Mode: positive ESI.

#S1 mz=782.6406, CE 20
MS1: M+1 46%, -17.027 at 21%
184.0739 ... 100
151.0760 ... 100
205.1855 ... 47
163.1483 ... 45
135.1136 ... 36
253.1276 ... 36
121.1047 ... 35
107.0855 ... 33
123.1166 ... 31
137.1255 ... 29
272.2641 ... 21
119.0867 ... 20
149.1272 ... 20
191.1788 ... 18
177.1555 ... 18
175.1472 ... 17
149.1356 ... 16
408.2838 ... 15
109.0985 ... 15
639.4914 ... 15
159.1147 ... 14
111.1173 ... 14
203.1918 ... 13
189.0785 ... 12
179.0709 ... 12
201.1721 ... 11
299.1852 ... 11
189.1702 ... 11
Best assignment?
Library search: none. No confident formula. Fragments with one fitting formula: 163.1483 C12H19+, 149.1272 C6H17N2O2+, 123.1166 C9H15+, 111.1173 C8H15+, 107.0855 C8H11+. Retention 392 s.

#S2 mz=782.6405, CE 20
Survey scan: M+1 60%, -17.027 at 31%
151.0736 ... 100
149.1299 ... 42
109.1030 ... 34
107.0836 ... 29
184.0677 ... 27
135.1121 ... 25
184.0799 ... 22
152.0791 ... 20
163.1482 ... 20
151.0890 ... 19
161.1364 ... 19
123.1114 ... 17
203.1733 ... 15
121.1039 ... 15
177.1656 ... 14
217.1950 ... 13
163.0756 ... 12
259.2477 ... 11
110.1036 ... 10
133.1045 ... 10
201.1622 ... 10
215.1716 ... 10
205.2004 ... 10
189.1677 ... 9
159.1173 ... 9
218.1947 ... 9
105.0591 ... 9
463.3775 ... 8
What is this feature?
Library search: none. No confident formula. Fragments with one fitting formula: 163.1482 C12H19+, 159.1173 C12H15+, 135.1121 C5H15N2O2+. Retention 393 s.

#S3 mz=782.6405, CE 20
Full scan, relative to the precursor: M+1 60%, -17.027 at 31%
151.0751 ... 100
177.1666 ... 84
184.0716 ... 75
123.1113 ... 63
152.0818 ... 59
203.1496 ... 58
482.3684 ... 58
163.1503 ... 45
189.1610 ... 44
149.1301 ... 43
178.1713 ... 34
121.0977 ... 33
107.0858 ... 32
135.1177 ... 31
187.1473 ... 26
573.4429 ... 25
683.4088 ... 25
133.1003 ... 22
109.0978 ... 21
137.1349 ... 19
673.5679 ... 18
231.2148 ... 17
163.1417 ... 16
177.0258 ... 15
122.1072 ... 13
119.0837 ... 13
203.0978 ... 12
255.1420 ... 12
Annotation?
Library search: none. No confident formula. Fragments with one fitting formula: 135.1177 C10H15+, 107.0858 C8H11+. Retention 393 s.

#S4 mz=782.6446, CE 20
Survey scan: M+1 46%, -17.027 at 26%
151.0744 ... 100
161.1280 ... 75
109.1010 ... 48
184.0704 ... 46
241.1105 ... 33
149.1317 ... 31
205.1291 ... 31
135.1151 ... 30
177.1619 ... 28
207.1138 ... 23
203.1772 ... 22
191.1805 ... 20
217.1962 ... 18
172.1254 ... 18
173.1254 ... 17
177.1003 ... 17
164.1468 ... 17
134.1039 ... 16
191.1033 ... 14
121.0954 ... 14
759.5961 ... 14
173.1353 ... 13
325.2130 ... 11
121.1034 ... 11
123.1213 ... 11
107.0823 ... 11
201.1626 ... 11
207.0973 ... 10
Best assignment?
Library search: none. No confident formula. Fragments with one fitting formula: 149.1317 C11H17+, 109.1010 C8H13+. Retention 393 s.

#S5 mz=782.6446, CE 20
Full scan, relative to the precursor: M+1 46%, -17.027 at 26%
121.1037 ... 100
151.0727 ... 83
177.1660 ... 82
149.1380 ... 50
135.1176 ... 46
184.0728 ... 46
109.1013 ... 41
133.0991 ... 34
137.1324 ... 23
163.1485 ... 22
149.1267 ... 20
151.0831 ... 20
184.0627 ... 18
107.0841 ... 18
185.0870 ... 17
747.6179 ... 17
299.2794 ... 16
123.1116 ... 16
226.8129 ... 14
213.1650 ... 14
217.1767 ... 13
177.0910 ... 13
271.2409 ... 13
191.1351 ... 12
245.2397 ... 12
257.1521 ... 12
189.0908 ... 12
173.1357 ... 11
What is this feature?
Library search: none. No confident formula. Fragments with one fitting formula: 163.1485 C12H19+, 137.1324 C10H17+, 135.1176 C10H15+, 109.1013 C8H13+. Retention 394 s.

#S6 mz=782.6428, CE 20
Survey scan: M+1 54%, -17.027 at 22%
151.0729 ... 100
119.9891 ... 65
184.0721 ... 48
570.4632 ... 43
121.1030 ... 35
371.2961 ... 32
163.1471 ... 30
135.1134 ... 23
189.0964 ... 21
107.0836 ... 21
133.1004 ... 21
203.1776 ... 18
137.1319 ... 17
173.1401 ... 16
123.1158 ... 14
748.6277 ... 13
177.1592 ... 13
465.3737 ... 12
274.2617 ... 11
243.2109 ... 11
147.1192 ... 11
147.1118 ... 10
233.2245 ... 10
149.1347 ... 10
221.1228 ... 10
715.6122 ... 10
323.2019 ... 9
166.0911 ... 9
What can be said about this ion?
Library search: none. No confident formula. Fragments with one fitting formula: 147.1118 C6H15N2O2+, 137.1319 C10H17+, 133.1004 C10H13+. Retention 394 s.

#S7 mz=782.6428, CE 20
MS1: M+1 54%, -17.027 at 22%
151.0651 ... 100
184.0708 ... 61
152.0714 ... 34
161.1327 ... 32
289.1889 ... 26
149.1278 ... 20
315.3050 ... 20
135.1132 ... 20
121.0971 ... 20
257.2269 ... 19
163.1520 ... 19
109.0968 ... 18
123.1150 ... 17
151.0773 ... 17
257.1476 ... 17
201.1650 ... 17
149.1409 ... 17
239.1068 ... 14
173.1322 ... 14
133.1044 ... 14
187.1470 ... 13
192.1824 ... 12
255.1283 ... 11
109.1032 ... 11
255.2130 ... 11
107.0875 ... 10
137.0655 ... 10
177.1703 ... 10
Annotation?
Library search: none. No confident formula. Fragments with one fitting formula: 173.1322 C13H17+, 161.1327 C12H17+, 149.1278 C6H17N2O2+. Retention 394 s.

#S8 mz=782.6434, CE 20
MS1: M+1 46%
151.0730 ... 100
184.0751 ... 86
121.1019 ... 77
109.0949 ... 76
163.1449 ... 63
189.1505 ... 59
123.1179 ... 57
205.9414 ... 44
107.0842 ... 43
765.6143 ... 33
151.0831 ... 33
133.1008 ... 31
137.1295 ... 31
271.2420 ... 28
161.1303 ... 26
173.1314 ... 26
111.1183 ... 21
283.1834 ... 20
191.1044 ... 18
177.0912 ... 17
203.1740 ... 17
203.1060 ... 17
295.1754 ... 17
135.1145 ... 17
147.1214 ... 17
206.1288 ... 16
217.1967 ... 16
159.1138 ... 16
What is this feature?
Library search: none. No confident formula. Fragments with one fitting formula: 133.1008 C10H13+. Retention 396 s.

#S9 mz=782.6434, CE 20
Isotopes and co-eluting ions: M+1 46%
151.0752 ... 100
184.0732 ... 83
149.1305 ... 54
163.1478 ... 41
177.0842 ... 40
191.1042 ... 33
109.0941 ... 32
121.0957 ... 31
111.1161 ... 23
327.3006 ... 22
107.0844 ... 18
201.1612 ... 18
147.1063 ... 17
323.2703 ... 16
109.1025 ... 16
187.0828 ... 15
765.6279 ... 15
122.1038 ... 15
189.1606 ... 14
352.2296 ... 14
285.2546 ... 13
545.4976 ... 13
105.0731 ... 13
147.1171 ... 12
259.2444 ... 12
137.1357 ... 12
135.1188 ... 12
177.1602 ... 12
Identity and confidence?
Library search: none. No confident formula. Fragments with one fitting formula: 163.1478 C12H19+, 147.1171 C11H15+, 111.1161 C8H15+. Retention 396 s.

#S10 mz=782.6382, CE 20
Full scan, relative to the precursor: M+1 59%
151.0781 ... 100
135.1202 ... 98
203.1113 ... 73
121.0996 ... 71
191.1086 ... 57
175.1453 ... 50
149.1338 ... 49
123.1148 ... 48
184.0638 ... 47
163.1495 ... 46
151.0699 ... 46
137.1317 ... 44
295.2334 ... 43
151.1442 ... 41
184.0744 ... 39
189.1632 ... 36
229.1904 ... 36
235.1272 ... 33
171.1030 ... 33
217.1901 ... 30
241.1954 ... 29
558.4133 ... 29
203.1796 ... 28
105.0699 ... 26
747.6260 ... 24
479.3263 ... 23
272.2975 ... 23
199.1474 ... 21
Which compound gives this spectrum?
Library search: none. No confident formula. Fragments with one fitting formula: 137.1317 C10H17+, 105.0699 C8H9+. Retention 397 s.

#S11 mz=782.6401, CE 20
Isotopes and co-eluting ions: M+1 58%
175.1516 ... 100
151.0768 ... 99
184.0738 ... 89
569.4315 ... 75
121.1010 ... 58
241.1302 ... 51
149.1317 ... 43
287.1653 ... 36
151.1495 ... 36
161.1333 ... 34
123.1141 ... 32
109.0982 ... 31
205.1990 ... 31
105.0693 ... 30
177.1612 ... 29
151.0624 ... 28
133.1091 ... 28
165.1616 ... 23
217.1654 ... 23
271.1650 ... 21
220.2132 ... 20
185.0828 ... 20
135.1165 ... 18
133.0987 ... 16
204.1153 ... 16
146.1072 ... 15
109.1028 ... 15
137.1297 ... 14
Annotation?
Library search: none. No confident formula. Fragments with one fitting formula: 161.1333 C12H17+, 149.1317 C11H17+, 135.1165 C10H15+, 105.0693 C8H9+. Retention 397 s.

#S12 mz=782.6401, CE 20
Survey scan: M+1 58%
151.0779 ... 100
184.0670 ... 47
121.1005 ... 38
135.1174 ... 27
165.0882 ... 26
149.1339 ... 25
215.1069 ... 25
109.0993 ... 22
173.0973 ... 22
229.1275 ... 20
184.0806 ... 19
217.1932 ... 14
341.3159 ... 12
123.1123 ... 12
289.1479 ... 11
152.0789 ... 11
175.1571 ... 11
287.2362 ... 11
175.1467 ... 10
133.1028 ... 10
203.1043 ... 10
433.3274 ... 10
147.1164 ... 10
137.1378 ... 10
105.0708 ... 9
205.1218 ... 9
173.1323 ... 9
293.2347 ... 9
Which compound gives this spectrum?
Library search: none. No confident formula. Fragments with one fitting formula: 173.1323 C13H17+, 147.1164 C11H15+, 135.1174 C10H15+, 105.0708 C8H9+. Retention 397 s.

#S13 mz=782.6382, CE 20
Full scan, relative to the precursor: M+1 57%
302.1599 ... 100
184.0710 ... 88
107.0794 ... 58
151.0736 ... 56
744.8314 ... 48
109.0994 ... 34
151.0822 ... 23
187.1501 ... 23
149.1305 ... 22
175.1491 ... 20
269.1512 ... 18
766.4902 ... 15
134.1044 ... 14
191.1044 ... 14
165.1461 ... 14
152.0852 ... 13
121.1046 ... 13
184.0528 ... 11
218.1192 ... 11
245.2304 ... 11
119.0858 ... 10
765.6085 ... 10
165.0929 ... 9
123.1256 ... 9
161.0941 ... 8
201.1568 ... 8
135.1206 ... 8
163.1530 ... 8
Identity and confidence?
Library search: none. No confident formula. Fragments with one fitting formula: 119.0858 C9H11+. Retention 398 s.

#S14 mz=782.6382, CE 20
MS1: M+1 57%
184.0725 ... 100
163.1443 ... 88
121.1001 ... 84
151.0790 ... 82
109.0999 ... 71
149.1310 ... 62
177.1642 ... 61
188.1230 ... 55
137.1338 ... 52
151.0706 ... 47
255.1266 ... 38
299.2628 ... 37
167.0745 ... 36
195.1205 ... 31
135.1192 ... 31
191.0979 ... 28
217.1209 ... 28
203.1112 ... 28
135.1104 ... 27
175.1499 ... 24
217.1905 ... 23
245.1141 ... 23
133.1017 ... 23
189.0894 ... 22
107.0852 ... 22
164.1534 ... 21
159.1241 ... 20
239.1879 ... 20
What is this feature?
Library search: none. No confident formula. Fragments with one fitting formula: 133.1017 C10H13+, 107.0852 C8H11+. Retention 398 s.

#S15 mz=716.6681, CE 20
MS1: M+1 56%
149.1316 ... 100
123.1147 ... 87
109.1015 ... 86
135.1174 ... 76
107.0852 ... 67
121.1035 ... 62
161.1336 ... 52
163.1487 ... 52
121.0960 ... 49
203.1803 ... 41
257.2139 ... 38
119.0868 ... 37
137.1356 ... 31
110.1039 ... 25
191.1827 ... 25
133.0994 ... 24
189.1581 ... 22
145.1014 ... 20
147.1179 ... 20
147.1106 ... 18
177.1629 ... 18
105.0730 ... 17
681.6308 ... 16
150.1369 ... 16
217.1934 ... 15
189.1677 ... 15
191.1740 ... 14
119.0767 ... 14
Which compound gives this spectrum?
Tentative composition C50H86NO+. Retention 406 s.

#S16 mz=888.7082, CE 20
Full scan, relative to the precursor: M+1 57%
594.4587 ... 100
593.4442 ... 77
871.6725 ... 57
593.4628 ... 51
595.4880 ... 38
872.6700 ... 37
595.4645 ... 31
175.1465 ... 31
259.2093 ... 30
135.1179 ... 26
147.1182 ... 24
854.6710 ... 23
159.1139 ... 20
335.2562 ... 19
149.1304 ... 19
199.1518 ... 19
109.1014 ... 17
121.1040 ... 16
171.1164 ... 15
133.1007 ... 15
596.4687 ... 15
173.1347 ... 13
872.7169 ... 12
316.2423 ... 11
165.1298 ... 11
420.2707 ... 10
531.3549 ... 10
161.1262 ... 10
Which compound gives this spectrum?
Tentative composition C57H94NO6+. Retention 407 s.

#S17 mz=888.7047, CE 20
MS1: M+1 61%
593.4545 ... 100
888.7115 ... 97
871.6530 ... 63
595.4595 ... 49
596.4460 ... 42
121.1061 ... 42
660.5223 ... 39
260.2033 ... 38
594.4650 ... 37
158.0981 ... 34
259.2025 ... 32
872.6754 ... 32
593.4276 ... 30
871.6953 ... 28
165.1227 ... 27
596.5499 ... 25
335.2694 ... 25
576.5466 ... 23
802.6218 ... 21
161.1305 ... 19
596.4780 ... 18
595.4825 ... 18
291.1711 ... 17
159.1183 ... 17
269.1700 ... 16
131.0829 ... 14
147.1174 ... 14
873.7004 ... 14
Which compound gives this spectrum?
Tentative composition C57H94NO6+. Retention 408 s.

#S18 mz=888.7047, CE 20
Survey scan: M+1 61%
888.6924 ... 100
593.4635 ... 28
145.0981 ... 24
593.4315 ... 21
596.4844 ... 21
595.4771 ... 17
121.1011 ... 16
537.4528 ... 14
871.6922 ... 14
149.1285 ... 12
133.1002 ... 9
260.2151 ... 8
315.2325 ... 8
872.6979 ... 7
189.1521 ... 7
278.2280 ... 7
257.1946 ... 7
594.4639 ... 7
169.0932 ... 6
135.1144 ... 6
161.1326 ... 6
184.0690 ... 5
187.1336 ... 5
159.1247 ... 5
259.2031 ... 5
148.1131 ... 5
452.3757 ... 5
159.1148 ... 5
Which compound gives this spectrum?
Ion formula C57H94NO6+; adduct and structure open. Retention 408 s.

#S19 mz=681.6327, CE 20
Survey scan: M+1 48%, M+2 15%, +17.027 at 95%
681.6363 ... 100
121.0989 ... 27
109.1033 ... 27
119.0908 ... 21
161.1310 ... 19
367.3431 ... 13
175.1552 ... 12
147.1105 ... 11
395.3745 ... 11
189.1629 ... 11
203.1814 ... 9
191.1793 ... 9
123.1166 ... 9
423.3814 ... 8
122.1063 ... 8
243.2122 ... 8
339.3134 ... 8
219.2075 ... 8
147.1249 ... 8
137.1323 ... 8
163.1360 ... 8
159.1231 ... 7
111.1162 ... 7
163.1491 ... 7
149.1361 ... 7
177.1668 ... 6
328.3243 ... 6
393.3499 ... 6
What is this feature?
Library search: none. No confident formula. Fragments with one fitting formula: 159.1231 C6H15N4O+, 147.1249 C5H15N4O+, 137.1323 C10H17+, 123.1166 C9H15+, 111.1162 C8H15+. Retention 410 s.

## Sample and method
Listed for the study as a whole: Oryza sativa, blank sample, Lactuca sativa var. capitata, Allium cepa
MS platform: Waters Xevo G2 Q-Tof
Run details: organism: Glehnia littoralis; tissue: leaf, stem
Dataset: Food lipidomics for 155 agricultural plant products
